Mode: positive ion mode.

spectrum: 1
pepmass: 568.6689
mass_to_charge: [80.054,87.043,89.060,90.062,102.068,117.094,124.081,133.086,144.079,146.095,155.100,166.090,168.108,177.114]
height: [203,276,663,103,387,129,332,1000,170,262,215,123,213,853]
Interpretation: Small ions: 89.060 C4H9O2+, 87.043 C4H7O2+. Commonly read as 89.060 (polyethylene glycol unit), though other structures fit. It comes off at 257 s.

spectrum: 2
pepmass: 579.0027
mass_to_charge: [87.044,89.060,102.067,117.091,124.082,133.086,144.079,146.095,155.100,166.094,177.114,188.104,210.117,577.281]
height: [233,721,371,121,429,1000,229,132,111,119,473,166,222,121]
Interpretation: Small ions: 89.060 C4H9O2+, 87.044 C4H7O2+. Commonly read as 89.060 (polyethylene glycol unit), though other structures fit. It comes off at 257 s.

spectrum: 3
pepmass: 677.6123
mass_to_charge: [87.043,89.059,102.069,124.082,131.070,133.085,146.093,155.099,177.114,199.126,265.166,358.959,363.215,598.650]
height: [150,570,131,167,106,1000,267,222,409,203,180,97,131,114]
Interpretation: Small ions: 89.059 C4H9O2+, 87.043 C4H7O2+. Commonly read as 89.059 (polyethylene glycol unit), though other structures fit. It comes off at 258 s.

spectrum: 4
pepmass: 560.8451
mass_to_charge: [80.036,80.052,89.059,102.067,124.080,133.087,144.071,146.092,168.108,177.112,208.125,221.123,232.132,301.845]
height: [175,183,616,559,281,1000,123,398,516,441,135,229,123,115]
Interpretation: Small ions: 133.087 C6H13O3+, 89.059 C4H9O2+. Commonly read as 133.087 (polyethylene glycol unit), 89.059 (polyethylene glycol unit), though other structures fit. It comes off at 258 s.

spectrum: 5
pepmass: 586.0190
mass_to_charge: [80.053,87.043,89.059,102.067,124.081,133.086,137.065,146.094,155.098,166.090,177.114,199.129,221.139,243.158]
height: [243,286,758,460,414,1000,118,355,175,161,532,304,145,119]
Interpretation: Small ions: 89.059 C4H9O2+, 87.043 C4H7O2+. Commonly read as 89.059 (polyethylene glycol unit), though other structures fit. It comes off at 258 s.

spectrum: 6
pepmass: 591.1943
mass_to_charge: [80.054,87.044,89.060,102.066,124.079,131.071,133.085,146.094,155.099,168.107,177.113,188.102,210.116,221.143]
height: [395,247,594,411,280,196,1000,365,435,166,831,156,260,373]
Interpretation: Small ions: 89.060 C4H9O2+, 87.044 C4H7O2+. Commonly read as 89.060 (polyethylene glycol unit), though other structures fit. It comes off at 259 s.

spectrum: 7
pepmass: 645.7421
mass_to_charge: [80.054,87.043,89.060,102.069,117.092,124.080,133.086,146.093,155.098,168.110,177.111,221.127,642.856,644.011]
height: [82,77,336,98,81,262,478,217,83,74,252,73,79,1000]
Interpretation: Small ions: 117.092 C6H13O2+, 89.060 C4H9O2+. Commonly read as 89.060 (polyethylene glycol unit), though other structures fit. It comes off at 263 s.

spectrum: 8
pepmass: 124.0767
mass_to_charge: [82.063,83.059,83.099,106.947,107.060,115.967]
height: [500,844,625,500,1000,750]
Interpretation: Tentative composition C7H10NO+. A better scan would help confirm this. It comes off at 553 s.

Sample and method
Organism: Homo sapiens
Acquired on: impact
Study design: Fecal metabolomics of healthy rural infants sampled repeatedly over a series of study visits in a legume supplementation study. The design supports comparing metabolite profiles across study days within the same infants.
Sample: time: day 2; clinical group: healthy; method: C18 reverse phase, ESI positive, Maxis Impact HD; material: feces; extract: ethanol-water (9:1)
Title: Malawi Legume Study
Keywords: Stool, metabolomics
Accession: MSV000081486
